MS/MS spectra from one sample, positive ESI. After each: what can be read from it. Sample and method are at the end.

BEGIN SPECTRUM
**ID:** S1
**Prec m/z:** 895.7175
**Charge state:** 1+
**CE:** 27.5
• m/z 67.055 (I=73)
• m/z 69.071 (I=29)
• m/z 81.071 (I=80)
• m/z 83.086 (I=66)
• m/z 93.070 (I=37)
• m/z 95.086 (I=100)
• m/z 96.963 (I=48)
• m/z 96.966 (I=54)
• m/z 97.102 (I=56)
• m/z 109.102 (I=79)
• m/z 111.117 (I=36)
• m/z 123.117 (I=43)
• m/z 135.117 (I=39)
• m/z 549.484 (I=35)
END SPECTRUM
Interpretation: Tentative composition C55H100KO6+. Retention time: 20.4 min.
Fragment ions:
- 111.117 C8H15+
- 109.102 C8H13+
- 97.102 C7H13+
- 95.086 C7H11+
- 93.070 C7H9+
- 83.086 C6H11+
- 81.071 C6H9+
- 69.071 C5H9+
- 67.055 C5H7+

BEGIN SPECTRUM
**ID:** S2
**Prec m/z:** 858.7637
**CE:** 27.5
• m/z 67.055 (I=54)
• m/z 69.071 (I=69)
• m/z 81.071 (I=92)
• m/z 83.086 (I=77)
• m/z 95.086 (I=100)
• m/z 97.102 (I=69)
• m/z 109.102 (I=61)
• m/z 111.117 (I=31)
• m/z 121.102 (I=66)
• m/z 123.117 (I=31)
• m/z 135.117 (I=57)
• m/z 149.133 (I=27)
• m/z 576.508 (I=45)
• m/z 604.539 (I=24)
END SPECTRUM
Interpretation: Tentative composition C55H101O6+. Retention time: 20.4 min.

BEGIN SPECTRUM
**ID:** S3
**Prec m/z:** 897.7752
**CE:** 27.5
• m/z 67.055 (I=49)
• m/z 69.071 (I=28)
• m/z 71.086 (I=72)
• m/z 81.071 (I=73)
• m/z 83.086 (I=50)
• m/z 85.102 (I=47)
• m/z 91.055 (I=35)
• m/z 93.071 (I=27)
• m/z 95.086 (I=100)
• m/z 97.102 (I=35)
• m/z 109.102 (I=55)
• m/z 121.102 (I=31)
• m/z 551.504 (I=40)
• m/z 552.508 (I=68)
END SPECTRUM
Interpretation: Tentative composition C57H102NO6+. Retention time: 20.4 min.

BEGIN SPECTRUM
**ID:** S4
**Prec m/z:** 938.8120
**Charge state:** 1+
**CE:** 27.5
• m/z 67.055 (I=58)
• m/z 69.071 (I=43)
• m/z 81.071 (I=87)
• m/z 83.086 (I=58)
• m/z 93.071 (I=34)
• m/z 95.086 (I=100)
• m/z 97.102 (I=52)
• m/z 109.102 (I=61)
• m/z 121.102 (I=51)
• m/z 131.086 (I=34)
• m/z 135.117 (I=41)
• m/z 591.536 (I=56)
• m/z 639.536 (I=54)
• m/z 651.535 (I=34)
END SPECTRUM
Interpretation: Tentative composition C60H106NO6+. Retention time: 20.5 min.

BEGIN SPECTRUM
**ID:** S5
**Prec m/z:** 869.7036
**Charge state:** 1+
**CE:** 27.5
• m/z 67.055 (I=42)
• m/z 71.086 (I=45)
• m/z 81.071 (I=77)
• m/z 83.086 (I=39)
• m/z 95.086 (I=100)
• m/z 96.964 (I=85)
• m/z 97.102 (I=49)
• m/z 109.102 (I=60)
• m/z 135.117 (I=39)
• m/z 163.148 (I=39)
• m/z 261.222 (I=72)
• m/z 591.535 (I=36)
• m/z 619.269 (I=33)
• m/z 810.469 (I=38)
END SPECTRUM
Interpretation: Tentative composition C53H98KO6+. Retention time: 20.5 min.
Fragment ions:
- 261.222 C18H29O+
- 163.148 C12H19+
- 109.102 C8H13+
- 97.102 C7H13+
- 95.086 C7H11+
- 83.086 C6H11+
- 81.071 C6H9+
- 71.086 C5H11+
- 67.055 C5H7+

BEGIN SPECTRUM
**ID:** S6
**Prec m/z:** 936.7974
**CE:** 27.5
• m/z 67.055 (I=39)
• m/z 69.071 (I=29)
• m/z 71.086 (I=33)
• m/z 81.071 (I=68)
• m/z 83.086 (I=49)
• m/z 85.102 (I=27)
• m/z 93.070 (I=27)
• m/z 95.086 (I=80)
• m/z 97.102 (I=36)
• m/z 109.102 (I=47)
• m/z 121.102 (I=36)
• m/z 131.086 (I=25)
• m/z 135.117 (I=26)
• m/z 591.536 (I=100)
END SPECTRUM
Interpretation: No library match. No confident formula. Small ions: 131.086 C10H11+, 109.102 C8H13+, 97.102 C7H13+, 95.086 C7H11+, 93.070 C7H9+, 85.102 C6H13+, 83.086 C6H11+, 81.071 C6H9+, 71.086 C5H11+, 69.071 C5H9+, 67.055 C5H7+. Retention time: 20.5 min.

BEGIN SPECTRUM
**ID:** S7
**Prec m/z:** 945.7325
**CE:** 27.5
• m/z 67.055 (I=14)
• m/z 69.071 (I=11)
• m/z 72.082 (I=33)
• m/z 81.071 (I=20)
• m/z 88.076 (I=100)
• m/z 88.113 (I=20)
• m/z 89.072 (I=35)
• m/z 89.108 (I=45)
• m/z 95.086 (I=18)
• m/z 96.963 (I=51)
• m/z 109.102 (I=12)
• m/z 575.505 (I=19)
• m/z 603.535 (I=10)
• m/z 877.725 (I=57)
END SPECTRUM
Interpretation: Composition C59H102KO6+; not identified further. Another ion of the same compound would help confirm this. Some main peaks are unassigned, so the spectrum may be mixed. Retention time: 20.3 min.

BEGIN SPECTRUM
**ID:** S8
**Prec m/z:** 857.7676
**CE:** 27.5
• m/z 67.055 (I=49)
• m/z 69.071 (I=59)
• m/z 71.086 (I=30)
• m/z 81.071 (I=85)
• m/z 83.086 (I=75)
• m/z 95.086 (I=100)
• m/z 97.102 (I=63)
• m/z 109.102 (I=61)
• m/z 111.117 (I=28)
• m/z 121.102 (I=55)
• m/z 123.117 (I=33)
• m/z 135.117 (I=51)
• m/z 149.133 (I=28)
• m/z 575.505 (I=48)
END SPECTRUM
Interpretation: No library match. No confident formula. Small ions: 111.117 C8H15+, 109.102 C8H13+, 97.102 C7H13+, 95.086 C7H11+, 83.086 C6H11+, 81.071 C6H9+, 71.086 C5H11+, 69.071 C5H9+, 67.055 C5H7+. Retention time: 20.5 min.

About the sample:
Organism: Homo sapiens
Acquired on: Thermo Q Exactive Orbitrap
Clinical group: healthy
Material: adipose tissue
Extract: hexane phase (neutral lipids)
This injection: chromatography: Reversed phase; Thermo Accucore C18 (150 x 2.1mm,2.6um); sample source: Gluteal WAT; extraction phase: HEX
Title: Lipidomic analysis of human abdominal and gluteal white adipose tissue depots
